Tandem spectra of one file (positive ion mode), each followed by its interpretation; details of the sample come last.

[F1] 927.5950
* (447.2934 13.20)
* (446.2899 40.84) C26H40NO5+
* (429.2831 15.99)
* (428.2794 61.04) C26H38NO4+
* (411.2724 12.63)
* (410.2689 43.14) C26H36NO3+
* (371.2583 8.37) C24H35O3+
* (354.2499 7.27)
* (353.2476 30.37) C24H33O2+
* (336.2403 22.73)
* (335.2370 100.00) C24H31O+
* (317.2266 18.81) C24H29+
* (253.1585 8.56) C18H21O+
* (227.1431 9.67) C16H19O+
Result: Tentative composition C52H83N2O12+. It comes off at 6.4 min.

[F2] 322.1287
* (262.1072 10.98) C14H16NO4+ loss of C2H4O2
* (244.0968 17.94) C14H14NO3+ loss of C2H6O3
* (216.1022 28.27) C13H14NO2+ loss of C3H6O4
* (203.0708 13.06) C12H11O3+ loss of C4H9NO3
* (202.0866 18.98) C12H12NO2+ loss of C4H8O4
* (179.0705 11.96) C10H11O3+ loss of C6H9NO3
* (163.0754 14.75) C10H11O2+ loss of C6H9NO4
* (135.0809 15.84) C9H11O+ loss of C7H9NO5
* (121.0652 77.93) C8H9O+
* (121.0289 100.00) C7H5O2+
* (109.0654 10.63) C7H9O+
* (105.0704 18.93) C8H9+
* (101.0604 25.07) C5H9O2+
* (73.0658 12.19) C4H9O+
Result: Tentative composition C16H20NO6+. This ion alone may not settle the call. It comes off at 6.4 min.

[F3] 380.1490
* (353.0656 73.73)
* (334.1442 56.49) C21H20NO3+ loss of CH2O2
* (322.1398 53.32)
* (304.1338 35.94) C20H18NO2+ loss of C2H4O3
* (239.1064 44.75) C16H15O2+ loss of C6H7NO3
* (211.1118 40.99) C15H15O+ loss of C7H7NO4
* (185.1324 40.62) C14H17+ loss of C8H5NO5
* (181.0860 37.72) C10H13O3+ loss of C12H9NO2
* (139.0394 69.63) C7H7O3+
* (121.0653 100.00) C8H9O+
* (117.0549 39.43) C5H9O3+
* (105.0705 56.30) C8H9+
* (101.0604 99.22) C5H9O2+
* (73.0658 38.92) C4H9O+
Result: Tentative composition C22H22NO5+. Possibly formed in the source. It comes off at 6.4 min.

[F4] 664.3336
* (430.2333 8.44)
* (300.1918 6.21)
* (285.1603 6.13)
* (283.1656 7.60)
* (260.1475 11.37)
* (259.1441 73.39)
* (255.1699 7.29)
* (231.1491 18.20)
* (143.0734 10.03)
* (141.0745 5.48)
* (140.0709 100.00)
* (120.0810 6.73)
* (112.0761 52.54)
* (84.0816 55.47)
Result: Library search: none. No formula scored well. By mass alone: 140.0709 C7H10NO2+, 120.0810 C8H10N+, 112.0761 C6H10NO+, 84.0816 C5H10N+. Possible markers: 84.0816 (lysine or pipecolate immonium). It comes off at 6.4 min.

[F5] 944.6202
* (483.1976 9.68)
* (465.3047 5.62)
* (464.3005 20.48) C26H42NO6+
* (447.2930 27.47)
* (446.2900 100.00) C26H40NO5+
* (429.2827 19.38)
* (428.2796 67.04) C26H38NO4+
* (411.2727 10.80)
* (410.2690 40.65) C26H36NO3+
* (371.2580 5.03)
* (353.2475 14.38)
* (336.2409 12.90)
* (335.2370 54.25) C24H31O+
* (317.2267 8.54) C24H29+
Result: Tentative composition C52H86N3O12+. This ion alone may not settle the call. It comes off at 6.4 min.

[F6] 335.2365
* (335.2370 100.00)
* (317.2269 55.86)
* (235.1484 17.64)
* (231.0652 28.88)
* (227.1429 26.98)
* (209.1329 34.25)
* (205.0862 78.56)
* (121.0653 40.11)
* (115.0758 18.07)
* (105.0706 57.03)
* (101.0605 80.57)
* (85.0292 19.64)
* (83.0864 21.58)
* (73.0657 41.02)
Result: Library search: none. No formula scored well. Neutral losses: H2O to 317.2269. By mass alone: 121.0653 C8H9O+, 115.0758 C6H11O2+, 105.0706 C8H9+, 101.0605 C5H9O2+, 85.0292 C4H5O2+, 83.0864 C6H11+, 73.0657 C4H9O+. It comes off at 6.4 min.

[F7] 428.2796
* (428.2794 24.56) C26H38NO4+ precursor
* (410.2695 32.71) C26H36NO3+ loss of H2O
* (391.0442 24.80)
* (353.2476 33.86) C24H33O2+ loss of C2H5NO2
* (352.1541 44.43)
* (336.2405 28.81)
* (335.2371 100.00) C24H31O+ loss of C2H7NO3
* (324.1596 24.68)
* (317.2268 36.04) C24H29+ loss of C2H9NO4
* (261.1483 39.16) C16H21O3+ loss of C10H17NO
* (255.1016 50.20) C16H15O3+ loss of C10H23NO
* (227.1423 27.25)
* (227.1072 39.84) C15H15O2+
* (185.1328 46.63) C14H17+
Result: Ion C26H38NO4+, likely [M+H-2H2O]+ of C26H41NO6; structure open. It comes off at 6.4 min.

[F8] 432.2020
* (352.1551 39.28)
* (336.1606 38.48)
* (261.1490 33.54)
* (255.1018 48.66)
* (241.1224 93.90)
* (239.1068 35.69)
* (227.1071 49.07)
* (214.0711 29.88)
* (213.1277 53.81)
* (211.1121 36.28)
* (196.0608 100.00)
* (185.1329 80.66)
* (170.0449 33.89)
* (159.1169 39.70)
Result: Likely calcium adduct ion: CaC17H34N3O7+. It comes off at 6.4 min.

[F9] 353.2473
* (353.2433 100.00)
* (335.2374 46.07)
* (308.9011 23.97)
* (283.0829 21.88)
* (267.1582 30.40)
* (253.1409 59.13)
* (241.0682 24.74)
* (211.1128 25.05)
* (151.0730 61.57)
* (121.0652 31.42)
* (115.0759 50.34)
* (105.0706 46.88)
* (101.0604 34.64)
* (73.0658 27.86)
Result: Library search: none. No formula scored well. Neutral losses: H2O to 335.2374. By mass alone: 121.0652 C8H9O+, 115.0759 C6H11O2+, 105.0706 C8H9+, 101.0604 C5H9O2+, 73.0658 C4H9O+. It comes off at 6.4 min.

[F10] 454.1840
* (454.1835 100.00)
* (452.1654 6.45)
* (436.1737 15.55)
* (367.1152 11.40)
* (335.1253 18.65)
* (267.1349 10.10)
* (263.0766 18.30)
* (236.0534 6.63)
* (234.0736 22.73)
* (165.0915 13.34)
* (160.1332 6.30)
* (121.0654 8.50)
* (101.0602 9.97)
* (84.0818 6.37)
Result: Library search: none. Candidate ion formulas, none certain: C23H29NNaO7+ 0.52; C20H33KNO8+ 0.33; C20H28N3O9+ 0.12. If right, neutral C23H29NO7, [M+Na]+. If C23H29NNaO7+: main product ions: 436.1737 C23H27NNaO6+, 367.1152 C19H20NaO6+, 335.1253 C19H20NaO4+, 236.0534 C9H11NNaO5+, 234.0736 C10H13NNaO4+, 165.0915 C10H13O2+, 160.1332 C8H18NO2+, 121.0654 C8H9O+, 101.0602 C5H9O2+, 84.0818 C5H10N+. Neutral losses: H2O to 436.1737. It comes off at 6.5 min.

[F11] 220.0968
* (205.1589 8.71)
* (193.0499 3.73)
* (187.1117 2.10)
* (175.0588 2.64)
* (174.0551 19.14) C10H8NO2+ loss of C2H6O
* (160.1203 2.69)
* (159.1169 15.88)
* (147.0636 10.53)
* (146.0603 100.00) C9H8NO+ loss of C3H6O2
* (135.1171 3.44)
* (121.0288 9.92) C7H5O2+ loss of C5H9NO
* (105.0705 2.91)
* (101.0604 7.10) C5H9O2+ loss of C7H5NO
* (73.0658 4.55) C4H9O+ loss of C8H5NO2
Result: Tentative composition C12H14NO3+. It comes off at 6.5 min.

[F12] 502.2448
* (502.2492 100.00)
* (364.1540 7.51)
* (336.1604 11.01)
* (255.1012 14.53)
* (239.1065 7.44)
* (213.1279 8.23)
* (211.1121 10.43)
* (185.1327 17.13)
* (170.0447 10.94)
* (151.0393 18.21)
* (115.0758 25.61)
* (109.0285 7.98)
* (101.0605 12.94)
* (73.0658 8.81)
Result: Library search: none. No formula scored well. By mass alone: 115.0758 C6H11O2+, 101.0605 C5H9O2+. It comes off at 6.5 min.

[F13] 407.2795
* (371.2571 26.88)
* (354.2506 30.30)
* (353.2472 100.00) C24H33O2+ loss of 3 H2O
* (336.2401 17.14)
* (335.2368 52.59) C24H31O+ loss of H8O4
* (325.2523 29.35) C23H33O+ loss of CH6O4
* (317.2267 16.27) C24H29+ loss of H10O5
* (308.2454 15.08)
* (307.2423 44.19) C23H31+ loss of CH8O5
* (243.1380 20.72)
* (231.1742 10.88) C16H23O+ loss of C8H16O4
* (213.1640 20.95) C16H21+ loss of C8H18O5
* (186.2220 60.21)
* (101.0604 59.72) C5H9O2+
Result: Tentatively 3-alpha-7-beta-12-keto, CC(CCC(=O)O)C1CCC2C3C(O)CC4CC(O)CCC4(C)C3CC(=O)C12C or a related isomer (C24H38O5, [M+H]+). It comes off at 6.5 min.
Ranked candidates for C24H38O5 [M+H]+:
3-alpha-7-beta-12-keto, CC(CCC(=O)O)C1CCC2C3C(O)CC4CC(O)CCC4(C)C3CC(=O)C12C, p=0.27
none of these, p=0.73

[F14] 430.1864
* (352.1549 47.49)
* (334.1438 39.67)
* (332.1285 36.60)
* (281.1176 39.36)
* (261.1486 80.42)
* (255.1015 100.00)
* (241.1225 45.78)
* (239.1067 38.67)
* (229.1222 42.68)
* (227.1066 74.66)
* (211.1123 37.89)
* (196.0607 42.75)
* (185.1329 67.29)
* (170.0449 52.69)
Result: Likely calcium adduct ion: CaC17H32N3O7+. It comes off at 6.5 min.

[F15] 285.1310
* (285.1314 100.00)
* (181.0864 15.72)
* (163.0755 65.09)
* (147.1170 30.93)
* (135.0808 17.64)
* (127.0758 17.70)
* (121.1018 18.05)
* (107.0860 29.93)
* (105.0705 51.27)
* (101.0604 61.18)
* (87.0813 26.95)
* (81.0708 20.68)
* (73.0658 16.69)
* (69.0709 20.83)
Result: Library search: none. No formula scored well. By mass alone: 147.1170 C11H15+, 135.0808 C9H11O+, 127.0758 C7H11O2+, 121.1018 C9H13+, 107.0860 C8H11+, 105.0705 C8H9+, 101.0604 C5H9O2+, 87.0813 C5H11O+, 81.0708 C6H9+, 73.0658 C4H9O+, 69.0709 C5H9+. It comes off at 6.5 min.

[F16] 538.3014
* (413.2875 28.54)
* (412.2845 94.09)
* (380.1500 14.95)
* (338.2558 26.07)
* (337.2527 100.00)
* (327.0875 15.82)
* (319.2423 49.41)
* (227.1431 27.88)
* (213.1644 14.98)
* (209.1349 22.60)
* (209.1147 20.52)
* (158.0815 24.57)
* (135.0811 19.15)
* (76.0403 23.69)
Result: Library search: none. No formula scored well. By mass alone: 135.0811 C9H11O+, 76.0403 C2H6NO2+. It comes off at 6.5 min.

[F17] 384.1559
* (322.1552 9.94) C19H20N3O2+ loss of CH2O3
* (225.1268 8.89)
* (214.0867 9.38) C13H12NO2+ loss of C7H10N2O3
* (198.0916 16.31) C13H12NO+ loss of C7H10N2O4
* (196.0786 13.51)
* (195.0769 100.00) C9H11N2O3+ loss of C11H11NO2
* (186.0914 38.50) C12H12NO+ loss of C8H10N2O4
* (153.0660 21.51) C7H9N2O2+
* (125.0714 32.79) C6H9N2O+
* (121.0652 23.02) C8H9O+
* (120.0448 9.72) C7H6NO+
* (115.0758 23.71) C6H11O2+
* (105.0706 20.09) C8H9+
* (70.0662 17.82) C4H8N+
Result: Ion C20H22N3O5+, likely [M+H]+ of C20H21N3O5; structure open. It comes off at 6.5 min.

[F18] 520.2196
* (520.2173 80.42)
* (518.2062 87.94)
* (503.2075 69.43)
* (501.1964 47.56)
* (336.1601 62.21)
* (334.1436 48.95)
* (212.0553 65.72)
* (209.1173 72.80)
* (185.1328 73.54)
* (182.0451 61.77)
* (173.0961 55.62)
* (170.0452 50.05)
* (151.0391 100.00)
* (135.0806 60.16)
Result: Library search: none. No formula scored well. It comes off at 6.5 min.

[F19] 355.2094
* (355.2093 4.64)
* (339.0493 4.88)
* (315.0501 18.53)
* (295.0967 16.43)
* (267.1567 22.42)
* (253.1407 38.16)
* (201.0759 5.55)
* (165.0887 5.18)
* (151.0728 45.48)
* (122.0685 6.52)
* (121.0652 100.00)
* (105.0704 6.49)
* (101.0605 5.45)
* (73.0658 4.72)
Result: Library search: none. No formula scored well. By mass alone: 121.0652 C8H9O+, 105.0704 C8H9+, 101.0605 C5H9O2+. It comes off at 6.5 min.

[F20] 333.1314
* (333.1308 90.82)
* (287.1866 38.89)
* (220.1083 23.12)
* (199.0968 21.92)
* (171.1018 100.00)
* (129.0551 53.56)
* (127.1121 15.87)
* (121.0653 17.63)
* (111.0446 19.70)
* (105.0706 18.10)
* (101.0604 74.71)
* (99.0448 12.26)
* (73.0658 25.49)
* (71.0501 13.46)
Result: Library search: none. No formula scored well. By mass alone: 129.0551 C6H9O3+, 127.1121 C8H15O+, 121.0653 C8H9O+, 111.0446 C6H7O2+, 105.0706 C8H9+, 101.0604 C5H9O2+, 99.0448 C5H7O2+, 73.0658 C4H9O+, 71.0501 C4H7O+. It comes off at 6.5 min.

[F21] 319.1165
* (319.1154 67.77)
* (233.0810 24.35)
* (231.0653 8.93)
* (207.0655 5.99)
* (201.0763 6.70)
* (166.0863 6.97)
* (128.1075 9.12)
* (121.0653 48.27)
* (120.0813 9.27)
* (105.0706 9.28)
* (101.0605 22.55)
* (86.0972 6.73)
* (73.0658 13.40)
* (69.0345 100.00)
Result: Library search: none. No formula scored well. By mass alone: 128.1075 C7H14NO+, 121.0653 C8H9O+, 120.0813 C8H10N+, 105.0706 C8H9+, 101.0605 C5H9O2+, 86.0972 C5H12N+, 73.0658 C4H9O+. It comes off at 6.5 min.

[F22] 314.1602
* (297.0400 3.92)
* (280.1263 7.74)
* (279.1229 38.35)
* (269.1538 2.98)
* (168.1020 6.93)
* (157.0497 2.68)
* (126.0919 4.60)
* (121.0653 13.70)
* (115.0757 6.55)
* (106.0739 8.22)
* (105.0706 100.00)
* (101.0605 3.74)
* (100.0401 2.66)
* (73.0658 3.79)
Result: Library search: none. Candidate ion formulas, none certain: C15H24NO6+ 0.63. If C15H24NO6+: peaks explained: 279.1229 C15H19O5+, 168.1020 C9H14NO2+, 126.0919 C7H12NO+, 121.0653 C8H9O+, 115.0757 C6H11O2+, 105.0706 C8H9+. It comes off at 6.5 min.

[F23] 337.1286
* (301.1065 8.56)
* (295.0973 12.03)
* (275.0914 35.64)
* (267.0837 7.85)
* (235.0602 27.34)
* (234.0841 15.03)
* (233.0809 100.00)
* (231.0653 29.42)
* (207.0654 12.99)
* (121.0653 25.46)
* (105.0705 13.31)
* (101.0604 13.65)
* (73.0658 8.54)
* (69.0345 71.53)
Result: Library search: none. No formula scored well. By mass alone: 121.0653 C8H9O+, 105.0705 C8H9+, 101.0604 C5H9O2+. It comes off at 6.5 min.

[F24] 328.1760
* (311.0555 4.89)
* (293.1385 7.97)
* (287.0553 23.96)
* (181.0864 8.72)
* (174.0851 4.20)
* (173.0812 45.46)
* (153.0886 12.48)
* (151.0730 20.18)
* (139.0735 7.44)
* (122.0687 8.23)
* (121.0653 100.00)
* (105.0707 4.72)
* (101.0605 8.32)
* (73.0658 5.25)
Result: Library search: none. Candidate ion formulas, none certain: C16H26NO6+ 0.40. By mass alone: 121.0653 C8H9O+, 101.0605 C5H9O2+, 73.0658 C4H9O+. It comes off at 6.5 min.

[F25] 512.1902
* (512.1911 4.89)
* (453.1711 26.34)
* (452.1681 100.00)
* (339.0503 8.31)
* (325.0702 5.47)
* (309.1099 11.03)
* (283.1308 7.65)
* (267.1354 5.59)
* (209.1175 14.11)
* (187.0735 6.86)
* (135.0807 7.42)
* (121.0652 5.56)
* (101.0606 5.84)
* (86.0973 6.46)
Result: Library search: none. No formula scored well. By mass alone: 121.0652 C8H9O+, 101.0606 C5H9O2+, 86.0973 C5H12N+. It comes off at 6.5 min.

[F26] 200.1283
* (200.1284 39.65) C10H18NO3+ precursor
* (139.0757 18.92) C8H11O2+ loss of C2H7NO
* (130.0504 100.00) C5H8NO3+ loss of C5H10
* (129.0551 13.26) C6H9O3+ loss of C4H9N
* (116.9623 9.61)
* (113.0601 7.23) C6H9O2+ loss of C4H9NO
* (111.0446 9.79) C6H7O2+ loss of C4H11NO
* (109.0289 7.93) C6H5O2+ loss of C4H13NO
* (101.0604 22.61) C5H9O2+ loss of C5H9NO
* (101.0240 28.78) C4H5O3+ loss of C6H13N
* (86.0972 7.25) C5H12N+ loss of C5H6O3
* (84.0452 71.53) C4H6NO+ loss of C6H12O2
* (73.0658 27.37) C4H9O+ loss of C6H9NO2
* (71.0865 27.91) C5H11+ loss of C5H7NO3
Result: Tentative composition C10H18NO3+. The call may need more than this one scan. It comes off at 6.5 min.

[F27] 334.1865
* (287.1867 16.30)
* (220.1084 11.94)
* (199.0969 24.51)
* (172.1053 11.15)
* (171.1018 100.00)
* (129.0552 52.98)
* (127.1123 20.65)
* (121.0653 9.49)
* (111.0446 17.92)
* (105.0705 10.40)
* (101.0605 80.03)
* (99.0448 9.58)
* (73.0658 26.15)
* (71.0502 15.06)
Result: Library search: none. Candidate ion formulas, none certain: C15H28NO7+ 0.75. If C15H28NO7+: main product ions: 199.0969 C10H15O4+, 171.1018 C9H15O3+, 129.0552 C6H9O3+, 127.1123 C8H15O+, 121.0653 C8H9O+, 111.0446 C6H7O2+, 105.0705 C8H9+, 101.0605 C5H9O2+, 99.0448 C5H7O2+, 73.0658 C4H9O+, 71.0502 C4H7O+. It comes off at 6.5 min.

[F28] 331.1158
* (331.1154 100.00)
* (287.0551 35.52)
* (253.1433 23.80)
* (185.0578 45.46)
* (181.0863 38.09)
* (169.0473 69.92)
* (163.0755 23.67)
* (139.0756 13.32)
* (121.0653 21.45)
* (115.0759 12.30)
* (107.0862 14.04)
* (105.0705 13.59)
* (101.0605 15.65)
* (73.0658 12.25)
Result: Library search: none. No formula scored well. Neutral losses: C6H10O4 to 185.0578. By mass alone: 121.0653 C8H9O+, 115.0759 C6H11O2+, 107.0862 C8H11+, 105.0705 C8H9+, 101.0605 C5H9O2+, 73.0658 C4H9O+. It comes off at 6.5 min.

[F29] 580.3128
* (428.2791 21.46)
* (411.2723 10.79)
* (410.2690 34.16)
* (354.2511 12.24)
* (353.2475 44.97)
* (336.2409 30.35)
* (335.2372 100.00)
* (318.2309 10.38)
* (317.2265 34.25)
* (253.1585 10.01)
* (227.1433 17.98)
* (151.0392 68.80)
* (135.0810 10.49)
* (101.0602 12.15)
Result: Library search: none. No formula scored well. By mass alone: 135.0810 C9H11O+, 101.0602 C5H9O2+. It comes off at 6.6 min.

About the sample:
Sample origin: Fusarium fujikuroi
Instrument: Q Exactive
Run details: material: culture extract; medium: low-nitrogen ICI medium (6 mM NH4NO3); treatment: unconditioned medium control
Project: Fusarium
